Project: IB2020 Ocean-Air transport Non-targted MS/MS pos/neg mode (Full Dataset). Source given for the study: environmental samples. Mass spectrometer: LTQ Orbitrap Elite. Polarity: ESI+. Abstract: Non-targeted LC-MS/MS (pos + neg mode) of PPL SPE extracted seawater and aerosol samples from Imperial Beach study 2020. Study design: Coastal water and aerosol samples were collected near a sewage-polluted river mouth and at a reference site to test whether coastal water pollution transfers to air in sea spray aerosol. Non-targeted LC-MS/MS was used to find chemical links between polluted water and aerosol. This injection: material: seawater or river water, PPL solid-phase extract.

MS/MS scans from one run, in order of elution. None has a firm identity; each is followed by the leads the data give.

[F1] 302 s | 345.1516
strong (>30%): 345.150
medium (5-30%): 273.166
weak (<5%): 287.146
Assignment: Best ion formula, uncertain: C14H26NaO8+.
Possible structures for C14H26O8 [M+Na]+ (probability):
CCCCOCCOCCOCCOCCOC(=O)C(=O)O (in silico) 14%
none of these 86%

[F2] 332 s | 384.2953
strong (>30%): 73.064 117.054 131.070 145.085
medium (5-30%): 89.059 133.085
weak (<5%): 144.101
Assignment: Ion C18H42NO7+, likely [M+NH4]+ of C18H38O7; structure open. Class: Organooxygen compounds.
Possible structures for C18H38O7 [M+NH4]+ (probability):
CCCCOCCOCCOCCOCCOCCOCCOCC 19%
none of these 81%

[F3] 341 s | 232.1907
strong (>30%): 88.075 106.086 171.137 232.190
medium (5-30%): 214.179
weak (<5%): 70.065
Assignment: Likely N,N-bis(2-hydroxyethyl)octanamide, CCCCCCCC(=O)N(CCO)CCO (C12H25NO3, [M+H]+). Class: Fatty Acyls.
Possible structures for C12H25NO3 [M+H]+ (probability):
N,N-bis(2-hydroxyethyl)octanamide, CCCCCCCC(=O)N(CCO)CCO 78%
none of these 22%

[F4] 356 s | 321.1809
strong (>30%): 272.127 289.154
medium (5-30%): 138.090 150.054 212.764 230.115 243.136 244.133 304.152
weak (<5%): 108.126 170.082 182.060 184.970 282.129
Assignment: Precursor loses CH4O to 289.154. Ion C17H25N2O4+, likely [M+H]+ of C17H24N2O4; structure open.

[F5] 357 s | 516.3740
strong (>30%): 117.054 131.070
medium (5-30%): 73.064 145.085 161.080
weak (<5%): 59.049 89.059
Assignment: Ion C24H54NO10+, likely [M+NH4]+ of C24H50O10; structure open. Class: Organooxygen compounds.

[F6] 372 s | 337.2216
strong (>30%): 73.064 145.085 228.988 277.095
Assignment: Best ion formula, uncertain: C16H33O7+.

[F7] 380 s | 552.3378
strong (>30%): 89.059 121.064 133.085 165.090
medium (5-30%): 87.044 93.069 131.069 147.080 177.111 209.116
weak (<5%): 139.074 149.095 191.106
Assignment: Likely OCCOCCOCCOCCOCCOCCOCCOCCOCCOCCOc1ccccc1 (C26H46O11, [M+NH4]+).
Possible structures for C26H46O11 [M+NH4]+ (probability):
OCCOCCOCCOCCOCCOCCOCCOCCOCCOCCOc1ccccc1 74%
none of these 26%

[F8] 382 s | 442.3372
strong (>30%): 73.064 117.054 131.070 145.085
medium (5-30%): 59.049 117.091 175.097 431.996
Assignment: Tentatively PPG (7), CC(O)COC(C)COC(C)COC(C)COC(C)COC(C)COC(C)CO (C21H44O8, [M+NH4]+). This scan alone may not settle the call.
Possible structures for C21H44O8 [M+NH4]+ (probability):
PPG (7), CC(O)COC(C)COC(C)COC(C)COC(C)COC(C)COC(C)CO 60%
none of these 40%
